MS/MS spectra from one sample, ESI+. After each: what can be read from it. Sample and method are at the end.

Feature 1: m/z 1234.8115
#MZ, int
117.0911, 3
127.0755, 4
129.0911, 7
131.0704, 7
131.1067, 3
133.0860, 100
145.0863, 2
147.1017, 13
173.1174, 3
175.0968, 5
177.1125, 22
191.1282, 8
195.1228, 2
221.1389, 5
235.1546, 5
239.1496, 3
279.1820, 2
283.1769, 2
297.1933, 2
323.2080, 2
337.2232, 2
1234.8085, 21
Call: Fragments with one fitting formula: 147.1017 C7H15O3+, 131.0704 C6H11O3+, 129.0911 C7H13O2+. tR 7.5 min.

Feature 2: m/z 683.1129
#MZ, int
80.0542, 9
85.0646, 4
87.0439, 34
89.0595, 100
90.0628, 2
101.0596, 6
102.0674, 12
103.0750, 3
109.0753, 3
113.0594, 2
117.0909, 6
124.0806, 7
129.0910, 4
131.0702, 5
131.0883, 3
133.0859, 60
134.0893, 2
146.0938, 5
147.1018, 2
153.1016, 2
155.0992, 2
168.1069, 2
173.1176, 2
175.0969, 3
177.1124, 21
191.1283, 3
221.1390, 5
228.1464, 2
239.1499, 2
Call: Ranked ion formulas (unconfirmed): C28H27O20+ 0.23. Fragments with one fitting formula: 131.0702 C6H11O3+, 117.0909 C6H13O2+, 101.0596 C5H9O2+, 89.0595 C4H9O2+, 87.0439 C4H7O2+. Commonly read as 89.0595 (polyethylene glycol unit), though other structures fit. tR 7.6 min.

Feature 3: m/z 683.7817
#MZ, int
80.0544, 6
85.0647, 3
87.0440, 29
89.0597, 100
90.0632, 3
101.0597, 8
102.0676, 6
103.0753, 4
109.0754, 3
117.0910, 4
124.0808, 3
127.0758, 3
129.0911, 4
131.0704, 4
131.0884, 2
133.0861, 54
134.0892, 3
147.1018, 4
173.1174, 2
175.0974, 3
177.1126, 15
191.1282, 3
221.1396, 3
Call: Fragments with one fitting formula: 101.0597 C5H9O2+, 89.0597 C4H9O2+, 87.0440 C4H7O2+. Commonly read as 89.0597 (polyethylene glycol unit), though other structures fit. tR 7.6 min.

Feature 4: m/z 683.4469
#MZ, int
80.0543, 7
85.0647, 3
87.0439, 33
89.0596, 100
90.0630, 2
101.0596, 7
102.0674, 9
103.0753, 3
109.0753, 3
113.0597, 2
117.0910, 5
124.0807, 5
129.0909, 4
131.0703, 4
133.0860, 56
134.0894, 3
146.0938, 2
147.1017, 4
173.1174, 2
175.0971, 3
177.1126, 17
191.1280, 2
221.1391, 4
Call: Fragments with one fitting formula: 117.0910 C6H13O2+, 101.0596 C5H9O2+, 89.0596 C4H9O2+, 87.0439 C4H7O2+. Commonly read as 89.0596 (polyethylene glycol unit), though other structures fit. tR 7.5 min.

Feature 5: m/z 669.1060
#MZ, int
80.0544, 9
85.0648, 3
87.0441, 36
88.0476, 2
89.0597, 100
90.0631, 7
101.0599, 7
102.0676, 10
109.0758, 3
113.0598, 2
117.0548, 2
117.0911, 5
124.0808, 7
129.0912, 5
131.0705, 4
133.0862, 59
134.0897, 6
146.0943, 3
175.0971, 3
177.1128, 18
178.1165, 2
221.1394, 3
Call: Fragments with one fitting formula: 117.0911 C6H13O2+, 101.0599 C5H9O2+, 89.0597 C4H9O2+, 87.0441 C4H7O2+. Commonly read as 89.0597 (polyethylene glycol unit), though other structures fit. tR 7.5 min.

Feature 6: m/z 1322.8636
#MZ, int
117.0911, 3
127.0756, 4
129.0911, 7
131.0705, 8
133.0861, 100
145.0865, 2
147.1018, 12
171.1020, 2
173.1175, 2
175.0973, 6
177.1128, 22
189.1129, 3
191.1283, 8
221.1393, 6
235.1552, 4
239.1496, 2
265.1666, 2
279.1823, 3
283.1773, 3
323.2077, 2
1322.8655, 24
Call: Fragments with one fitting formula: 147.1018 C7H15O3+, 131.0705 C6H11O3+, 129.0911 C7H13O2+. tR 7.5 min.

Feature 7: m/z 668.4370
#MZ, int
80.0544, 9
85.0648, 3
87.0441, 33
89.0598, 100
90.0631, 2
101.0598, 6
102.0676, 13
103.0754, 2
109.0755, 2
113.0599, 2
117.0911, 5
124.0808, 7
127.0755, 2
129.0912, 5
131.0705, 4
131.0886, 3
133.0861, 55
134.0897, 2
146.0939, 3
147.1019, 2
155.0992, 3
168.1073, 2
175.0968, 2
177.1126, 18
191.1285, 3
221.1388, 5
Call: Ranked ion formulas (unconfirmed): C36H62NO10+ 0.33. Fragments with one fitting formula: 101.0598 C5H9O2+, 89.0598 C4H9O2+, 87.0441 C4H7O2+. Commonly read as 89.0598 (polyethylene glycol unit), though other structures fit. tR 7.5 min.

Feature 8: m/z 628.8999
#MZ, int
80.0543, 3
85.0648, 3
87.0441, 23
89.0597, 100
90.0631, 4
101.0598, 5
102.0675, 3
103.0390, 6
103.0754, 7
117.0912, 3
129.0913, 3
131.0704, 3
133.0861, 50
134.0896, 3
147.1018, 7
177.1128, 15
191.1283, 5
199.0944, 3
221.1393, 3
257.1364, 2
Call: Fragments with one fitting formula: 147.1018 C7H15O3+, 103.0754 C5H11O2+, 103.0390 C4H7O3+, 101.0598 C5H9O2+, 89.0597 C4H9O2+, 87.0441 C4H7O2+. Commonly read as 89.0597 (polyethylene glycol unit), though other structures fit. tR 7.5 min.

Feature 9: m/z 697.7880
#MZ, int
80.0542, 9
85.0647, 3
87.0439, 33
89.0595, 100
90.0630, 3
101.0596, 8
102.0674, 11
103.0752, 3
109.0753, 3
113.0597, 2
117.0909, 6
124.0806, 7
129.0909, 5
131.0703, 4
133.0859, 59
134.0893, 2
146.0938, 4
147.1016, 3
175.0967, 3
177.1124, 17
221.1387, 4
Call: Fragments with one fitting formula: 117.0909 C6H13O2+, 101.0596 C5H9O2+, 89.0595 C4H9O2+, 87.0439 C4H7O2+. Commonly read as 89.0595 (polyethylene glycol unit), though other structures fit. tR 7.6 min.

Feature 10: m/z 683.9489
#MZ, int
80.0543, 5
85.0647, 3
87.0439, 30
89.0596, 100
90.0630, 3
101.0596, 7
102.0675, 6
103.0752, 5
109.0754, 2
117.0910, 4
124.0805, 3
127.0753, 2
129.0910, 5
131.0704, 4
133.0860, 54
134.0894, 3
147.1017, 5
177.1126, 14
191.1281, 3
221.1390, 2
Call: Fragments with one fitting formula: 147.1017 C7H15O3+, 129.0910 C7H13O2+, 101.0596 C5H9O2+, 89.0596 C4H9O2+, 87.0439 C4H7O2+. Commonly read as 89.0596 (polyethylene glycol unit), though other structures fit. tR 7.5 min.

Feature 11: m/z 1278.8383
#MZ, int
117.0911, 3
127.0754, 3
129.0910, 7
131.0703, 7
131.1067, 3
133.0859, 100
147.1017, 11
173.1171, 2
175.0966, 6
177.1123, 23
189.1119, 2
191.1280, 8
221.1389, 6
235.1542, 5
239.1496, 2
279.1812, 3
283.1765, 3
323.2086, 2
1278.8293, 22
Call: Fragments with one fitting formula: 147.1017 C7H15O3+, 131.0703 C6H11O3+, 129.0910 C7H13O2+. tR 7.5 min.

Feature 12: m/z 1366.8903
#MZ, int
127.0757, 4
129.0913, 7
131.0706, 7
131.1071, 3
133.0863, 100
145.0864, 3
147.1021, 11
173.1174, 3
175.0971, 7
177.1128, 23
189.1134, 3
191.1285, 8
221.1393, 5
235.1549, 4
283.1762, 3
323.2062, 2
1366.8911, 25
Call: Fragments with one fitting formula: 147.1021 C7H15O3+, 131.0706 C6H11O3+, 129.0913 C7H13O2+. tR 7.6 min.

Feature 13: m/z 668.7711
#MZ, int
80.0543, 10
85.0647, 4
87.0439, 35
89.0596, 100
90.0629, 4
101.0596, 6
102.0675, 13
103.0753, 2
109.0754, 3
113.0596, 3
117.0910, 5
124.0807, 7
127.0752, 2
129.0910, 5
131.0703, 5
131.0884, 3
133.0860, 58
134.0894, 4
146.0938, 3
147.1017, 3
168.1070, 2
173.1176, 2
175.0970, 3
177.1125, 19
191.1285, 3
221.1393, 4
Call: Fragments with one fitting formula: 131.0703 C6H11O3+, 117.0910 C6H13O2+, 101.0596 C5H9O2+, 89.0596 C4H9O2+, 87.0439 C4H7O2+. Commonly read as 89.0596 (polyethylene glycol unit), though other structures fit. tR 7.5 min.

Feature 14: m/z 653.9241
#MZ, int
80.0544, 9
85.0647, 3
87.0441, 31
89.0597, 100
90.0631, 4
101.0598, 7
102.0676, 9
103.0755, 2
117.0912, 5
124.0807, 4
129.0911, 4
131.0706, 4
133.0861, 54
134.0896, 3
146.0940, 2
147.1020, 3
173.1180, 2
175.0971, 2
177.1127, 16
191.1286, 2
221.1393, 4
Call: Fragments with one fitting formula: 117.0912 C6H13O2+, 101.0598 C5H9O2+, 89.0597 C4H9O2+, 87.0441 C4H7O2+. Commonly read as 89.0597 (polyethylene glycol unit), though other structures fit. tR 7.5 min.

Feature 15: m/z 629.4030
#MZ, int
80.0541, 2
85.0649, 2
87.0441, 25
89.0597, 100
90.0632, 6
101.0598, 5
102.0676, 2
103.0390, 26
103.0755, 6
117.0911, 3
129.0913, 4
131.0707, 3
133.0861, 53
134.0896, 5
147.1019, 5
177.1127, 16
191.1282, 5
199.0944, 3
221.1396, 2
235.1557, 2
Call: Ranked ion formulas (unconfirmed): C35H58NaO8+ 0.31; C32H57N2O10+ 0.09. Fragments with one fitting formula: 103.0755 C5H11O2+, 103.0390 C4H7O3+, 101.0598 C5H9O2+, 89.0597 C4H9O2+, 87.0441 C4H7O2+. Commonly read as 89.0597 (polyethylene glycol unit), though other structures fit. tR 7.6 min.

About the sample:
Organism: Escherichia coli
Acquired on: Orbitrap ID-X
Sample: method: Orbitrap ID-X LC-MS/MS; medium: M20; extract: XAD resin
Title: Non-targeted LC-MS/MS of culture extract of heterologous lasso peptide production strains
